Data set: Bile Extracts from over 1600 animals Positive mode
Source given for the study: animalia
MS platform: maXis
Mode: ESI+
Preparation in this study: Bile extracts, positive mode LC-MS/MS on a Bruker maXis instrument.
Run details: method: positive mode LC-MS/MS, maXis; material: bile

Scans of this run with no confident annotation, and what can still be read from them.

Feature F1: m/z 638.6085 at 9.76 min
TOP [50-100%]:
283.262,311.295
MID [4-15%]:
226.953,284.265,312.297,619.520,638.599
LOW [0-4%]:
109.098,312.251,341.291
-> Tentative composition C40H80NO4+.
Assigned peaks: 638.599 C40H80NO4+ precursor; 311.295 C20H39O2+; 283.262 C18H35O2+

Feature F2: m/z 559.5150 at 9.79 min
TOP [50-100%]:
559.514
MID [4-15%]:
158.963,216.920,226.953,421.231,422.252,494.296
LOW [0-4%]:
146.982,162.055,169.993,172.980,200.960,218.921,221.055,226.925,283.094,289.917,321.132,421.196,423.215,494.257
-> Reads as inorganic or metal-containing ion. This scan alone may not settle the call.

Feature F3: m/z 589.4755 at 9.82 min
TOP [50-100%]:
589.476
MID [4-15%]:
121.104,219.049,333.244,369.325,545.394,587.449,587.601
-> Tentative composition C35H66NaO5+. This scan alone may not settle the call.

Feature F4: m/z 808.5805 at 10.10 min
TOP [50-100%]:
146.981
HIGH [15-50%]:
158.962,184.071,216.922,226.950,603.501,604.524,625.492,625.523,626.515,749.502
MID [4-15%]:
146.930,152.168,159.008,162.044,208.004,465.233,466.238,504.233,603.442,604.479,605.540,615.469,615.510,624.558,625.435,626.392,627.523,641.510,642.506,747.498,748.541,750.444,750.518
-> Tentative composition C44H84NNaO8P+. Class: Glycerophospholipids.
Assigned peaks: 749.502 C41H75NaO8P+ loss of C3H9N; 603.442 C33H64O7P+; 465.233 C23H39NaO6P+; 146.981 C2H5NaO4P+

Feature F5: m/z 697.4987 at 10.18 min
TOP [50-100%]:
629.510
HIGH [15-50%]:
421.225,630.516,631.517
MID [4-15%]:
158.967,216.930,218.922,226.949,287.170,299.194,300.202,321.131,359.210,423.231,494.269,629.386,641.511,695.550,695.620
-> Reads as inorganic or metal-containing ion.

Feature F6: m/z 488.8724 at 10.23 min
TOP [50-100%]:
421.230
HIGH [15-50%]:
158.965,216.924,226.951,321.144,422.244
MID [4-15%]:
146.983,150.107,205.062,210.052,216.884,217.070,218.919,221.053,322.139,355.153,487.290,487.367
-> Reads as inorganic or metal-containing ion.

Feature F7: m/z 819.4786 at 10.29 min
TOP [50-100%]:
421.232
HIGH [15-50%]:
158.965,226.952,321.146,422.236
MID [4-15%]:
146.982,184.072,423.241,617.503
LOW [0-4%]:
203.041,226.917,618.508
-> Tentative composition C36H78NaO14P2+. This scan alone may not settle the call.
Assigned peaks: 617.503 C35H69O8+; 226.952 C4H5O7P2+

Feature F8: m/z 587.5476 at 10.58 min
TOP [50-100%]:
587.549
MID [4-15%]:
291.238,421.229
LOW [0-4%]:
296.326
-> Reads as inorganic or metal-containing ion. This scan alone may not settle the call.

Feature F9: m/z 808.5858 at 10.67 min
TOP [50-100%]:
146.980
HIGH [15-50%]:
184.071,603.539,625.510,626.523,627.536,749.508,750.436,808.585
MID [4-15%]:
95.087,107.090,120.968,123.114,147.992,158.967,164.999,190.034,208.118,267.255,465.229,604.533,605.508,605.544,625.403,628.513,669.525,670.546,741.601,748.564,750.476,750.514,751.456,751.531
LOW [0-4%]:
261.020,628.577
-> The ion is C46H83NO8P+. Class: Glycerophospholipids.
Assigned peaks: 808.585 C46H83NO8P+ precursor; 751.531 C43H76O8P+ loss of C3H7N; 749.508 C43H74O8P+ loss of C3H9N; 748.564 C44H79NO6P+ loss of C2H4O2; 627.536 C41H71O4+ loss of C5H12NO4P; 605.508 C38H70O3P+; 603.539 C39H71O4+; 208.118 C8H18NO5+; 184.071 C5H15NO4P+; 120.968 C2H2O4P+; 95.087 C7H11+

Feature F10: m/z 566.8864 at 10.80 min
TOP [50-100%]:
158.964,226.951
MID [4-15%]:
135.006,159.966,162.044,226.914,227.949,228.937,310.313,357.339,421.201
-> Reads as salt cluster ion (C8O8F12Na5+).

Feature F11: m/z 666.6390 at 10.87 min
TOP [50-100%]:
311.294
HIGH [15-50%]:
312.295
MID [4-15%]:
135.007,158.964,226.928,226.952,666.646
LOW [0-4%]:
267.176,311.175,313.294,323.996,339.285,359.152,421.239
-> The ion is C42H84NO4+. This scan alone may not settle the call.
Assigned peaks: 311.294 C20H39O2+

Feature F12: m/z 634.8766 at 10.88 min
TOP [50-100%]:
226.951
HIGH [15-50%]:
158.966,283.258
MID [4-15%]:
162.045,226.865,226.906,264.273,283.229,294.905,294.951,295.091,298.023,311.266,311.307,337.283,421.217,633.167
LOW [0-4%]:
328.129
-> Reads as inorganic or metal-containing ion.

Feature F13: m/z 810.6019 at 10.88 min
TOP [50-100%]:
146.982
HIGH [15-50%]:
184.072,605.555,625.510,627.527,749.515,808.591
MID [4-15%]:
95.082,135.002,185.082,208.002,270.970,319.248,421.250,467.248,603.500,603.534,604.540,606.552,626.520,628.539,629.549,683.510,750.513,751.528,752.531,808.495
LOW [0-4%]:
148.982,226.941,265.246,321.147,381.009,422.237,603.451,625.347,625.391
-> Likely the lipid PC 38:4 (C46H84NO8P, [M+H]+). This scan alone may not settle the call.
Assigned peaks: 751.528 C43H76O8P+ loss of C3H9N; 683.510 C43H72O4P+ loss of C3H13NO4; 629.549 C41H73O4+ loss of C5H12NO4P; 625.510 C34H74O7P+ loss of C12H11NO; 606.552 C35H77NO4P+; 604.540 C35H75NO4P+; 603.534 C39H71O4+; 603.500 C38H67O5+; 319.248 C17H35O5+; 185.082 C9H13O4+; 184.072 C5H15NO4P+; 146.982 C4H4O4P+

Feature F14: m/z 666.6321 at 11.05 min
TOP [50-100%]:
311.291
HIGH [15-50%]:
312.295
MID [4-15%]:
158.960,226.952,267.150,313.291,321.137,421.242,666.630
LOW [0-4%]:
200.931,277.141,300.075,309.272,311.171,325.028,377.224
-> Tentative composition C42H84NO4+. This scan alone may not settle the call.
Assigned peaks: 313.291 C23H37+; 311.291 C20H39O2+

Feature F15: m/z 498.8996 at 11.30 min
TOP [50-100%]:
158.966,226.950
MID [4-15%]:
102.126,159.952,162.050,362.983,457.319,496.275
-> Reads as inorganic or metal-containing ion.

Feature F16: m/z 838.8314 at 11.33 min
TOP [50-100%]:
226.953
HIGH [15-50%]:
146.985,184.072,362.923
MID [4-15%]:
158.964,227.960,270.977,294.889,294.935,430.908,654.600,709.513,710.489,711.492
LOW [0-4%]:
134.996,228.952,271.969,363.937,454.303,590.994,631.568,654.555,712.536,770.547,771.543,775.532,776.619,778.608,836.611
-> Reads as salt cluster ion (C12H8O20F6Na11+). This scan alone may not settle the call.
